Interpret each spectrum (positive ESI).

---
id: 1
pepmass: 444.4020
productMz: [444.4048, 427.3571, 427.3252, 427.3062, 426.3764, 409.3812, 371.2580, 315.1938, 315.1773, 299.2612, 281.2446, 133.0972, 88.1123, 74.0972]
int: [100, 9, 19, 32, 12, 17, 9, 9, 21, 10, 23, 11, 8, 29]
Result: Fragments with one fitting formula: 133.0972 C5H13N2O2+, 88.1123 C5H14N+, 74.0972 C4H12N+. No confident formula. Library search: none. RT 251 s.

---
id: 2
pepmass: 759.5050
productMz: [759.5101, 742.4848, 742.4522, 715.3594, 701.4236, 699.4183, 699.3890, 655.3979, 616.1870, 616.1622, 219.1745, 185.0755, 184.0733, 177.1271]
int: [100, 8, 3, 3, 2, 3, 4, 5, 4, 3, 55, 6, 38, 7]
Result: Formula candidates: C45H67N4O6+, score 0.10. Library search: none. RT 265 s.

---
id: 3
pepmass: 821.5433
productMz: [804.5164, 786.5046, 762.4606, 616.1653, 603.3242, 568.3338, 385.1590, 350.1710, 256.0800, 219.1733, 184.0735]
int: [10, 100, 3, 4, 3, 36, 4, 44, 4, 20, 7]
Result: Losses from the precursor: NH3 to 804.5164, H2O + NH3 to 786.5046. No confident formula. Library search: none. RT 270 s.

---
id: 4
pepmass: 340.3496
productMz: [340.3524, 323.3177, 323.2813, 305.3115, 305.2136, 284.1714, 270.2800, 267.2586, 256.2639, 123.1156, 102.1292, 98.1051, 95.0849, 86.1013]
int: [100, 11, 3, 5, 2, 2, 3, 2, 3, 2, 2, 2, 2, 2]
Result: Losses from the precursor: H2O + NH3 to 305.3115. Fragments with one fitting formula: 95.0849 C7H11+. No confident formula. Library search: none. RT 271 s.

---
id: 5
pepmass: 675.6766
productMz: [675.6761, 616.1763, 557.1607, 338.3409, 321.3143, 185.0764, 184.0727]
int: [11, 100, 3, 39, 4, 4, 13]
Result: The ion is C44H87N2O2+. This scan alone may not settle the call. Some main peaks are unassigned, so the spectrum may be mixed. RT 272 s.

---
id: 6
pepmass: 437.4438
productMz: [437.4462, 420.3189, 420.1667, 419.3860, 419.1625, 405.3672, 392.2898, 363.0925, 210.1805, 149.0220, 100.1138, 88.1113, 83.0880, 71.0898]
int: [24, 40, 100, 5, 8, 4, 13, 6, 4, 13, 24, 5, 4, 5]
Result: Ion formula probably C28H57N2O+. Some main peaks are unassigned, so the spectrum may be mixed. RT 274 s.

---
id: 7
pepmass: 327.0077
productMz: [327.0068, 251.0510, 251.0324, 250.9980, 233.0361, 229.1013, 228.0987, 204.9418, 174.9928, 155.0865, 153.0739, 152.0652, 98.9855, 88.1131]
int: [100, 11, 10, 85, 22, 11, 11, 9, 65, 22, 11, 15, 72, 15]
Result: Ion formula probably C9H19Cl3O4P+. This spectrum alone may not be enough to confirm it. RT 304 s.

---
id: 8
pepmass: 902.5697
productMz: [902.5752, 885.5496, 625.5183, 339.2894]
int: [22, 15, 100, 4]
assignment: ["C47H85NO13P+ precursor", "C47H82O13P+ (loss of NH3)", null, "C21H39O3+"]
Result: Likely formula C47H81O13P ([M+NH4]+, ion C47H85NO13P+). Likely class: Glycerophospholipids. RT 321 s.

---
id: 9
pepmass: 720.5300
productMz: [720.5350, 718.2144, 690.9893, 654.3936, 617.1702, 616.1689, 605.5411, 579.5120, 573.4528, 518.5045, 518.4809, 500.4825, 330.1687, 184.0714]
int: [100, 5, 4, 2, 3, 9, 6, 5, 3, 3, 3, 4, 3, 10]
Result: Losses from the precursor: C2H8NO4P to 579.5120. No confident formula. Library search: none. RT 326 s.

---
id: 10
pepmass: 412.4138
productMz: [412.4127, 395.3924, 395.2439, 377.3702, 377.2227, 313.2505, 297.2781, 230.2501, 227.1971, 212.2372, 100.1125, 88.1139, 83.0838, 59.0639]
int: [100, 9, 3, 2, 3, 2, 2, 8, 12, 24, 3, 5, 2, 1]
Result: Ion formula probably C26H54NO2+. This scan alone may not settle the call. RT 347 s.

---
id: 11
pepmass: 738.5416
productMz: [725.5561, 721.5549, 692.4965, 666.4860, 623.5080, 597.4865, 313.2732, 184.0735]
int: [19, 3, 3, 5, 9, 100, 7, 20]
assignment: [null, null, null, "C38H69NO6P+ (loss of C4H8O)", null, null, "C19H37O3+", "C5H15NO4P+"]
Result: Likely formula C42H76NO7P ([M+H]+, ion C42H77NO7P+). RT 364 s.

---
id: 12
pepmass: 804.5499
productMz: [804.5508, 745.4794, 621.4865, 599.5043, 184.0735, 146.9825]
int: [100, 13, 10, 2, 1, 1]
assignment: ["C44H80NNaO8P+ precursor", "C41H71NaO8P+ (loss of C3H9N)", null, null, null, "C2H5NaO4P+"]
Result: Likely formula C44H80NO8P ([M+Na]+, ion C44H80NNaO8P+). Likely class: Glycerophospholipids. RT 367 s.

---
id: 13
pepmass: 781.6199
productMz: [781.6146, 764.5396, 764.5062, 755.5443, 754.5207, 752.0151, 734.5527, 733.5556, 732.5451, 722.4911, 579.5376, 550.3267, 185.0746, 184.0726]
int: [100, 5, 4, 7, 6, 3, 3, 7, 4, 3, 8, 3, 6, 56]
assignment: ["C45H86N2O6P+ precursor", null, null, null, null, null, null, null, null, null, null, null, null, "C5H15NO4P+"]
Result: Likely the lipid SM 40:4;O2 (C45H85N2O6P, [M+H]+). This scan alone may not settle the call. RT 376 s.

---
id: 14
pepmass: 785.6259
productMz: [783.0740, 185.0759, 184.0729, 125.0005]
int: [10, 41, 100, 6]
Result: Ion formula probably C45H87NO7P+. RT 394 s.

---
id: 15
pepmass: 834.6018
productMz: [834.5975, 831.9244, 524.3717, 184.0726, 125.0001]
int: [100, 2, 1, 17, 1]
assignment: ["C48H85NO8P+ precursor", null, null, "C5H15NO4P+", "C2H6O4P+"]
Result: Likely the lipid PC 40:6 (C48H84NO8P, [M+H]+). RT 414 s.

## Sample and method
Method: positive mode
Run type: pooled QC
Study: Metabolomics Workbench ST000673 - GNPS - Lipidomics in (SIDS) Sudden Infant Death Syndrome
